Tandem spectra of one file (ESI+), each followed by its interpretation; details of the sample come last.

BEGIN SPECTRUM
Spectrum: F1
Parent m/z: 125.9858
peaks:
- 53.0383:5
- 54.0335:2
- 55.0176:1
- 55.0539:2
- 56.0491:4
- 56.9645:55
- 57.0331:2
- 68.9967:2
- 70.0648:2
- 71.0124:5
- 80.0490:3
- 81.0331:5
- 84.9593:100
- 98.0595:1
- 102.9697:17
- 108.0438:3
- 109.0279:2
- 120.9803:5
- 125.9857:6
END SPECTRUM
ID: Reads as calcium adduct ion (CaC3H4NO2+). (p = 0.65). Retention time: 14.2 min. Energy setting: 35.

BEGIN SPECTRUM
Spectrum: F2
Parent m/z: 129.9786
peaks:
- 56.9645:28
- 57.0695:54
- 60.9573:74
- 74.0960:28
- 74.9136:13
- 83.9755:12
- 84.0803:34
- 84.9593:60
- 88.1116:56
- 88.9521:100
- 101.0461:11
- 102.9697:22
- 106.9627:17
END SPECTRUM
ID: Reads as inorganic or metal-containing ion. (p = 0.80) The spectrum may be mixed. Retention time: 14.2 min. Energy setting: 35.

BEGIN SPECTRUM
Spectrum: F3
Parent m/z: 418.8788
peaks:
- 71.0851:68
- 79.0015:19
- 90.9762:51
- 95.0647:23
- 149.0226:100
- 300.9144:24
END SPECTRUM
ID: Reads as inorganic or metal-containing ion. A better scan would help confirm this. (p = 0.78) The spectrum may be mixed. Retention time: 14.2 min. Energy setting: 35.

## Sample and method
Instrument: Obitrap ID-X Tribrid
Run type: pooled QC
Method: HILIC, positive ESI, metabolomics
Sample metadata: material: Bone
Project: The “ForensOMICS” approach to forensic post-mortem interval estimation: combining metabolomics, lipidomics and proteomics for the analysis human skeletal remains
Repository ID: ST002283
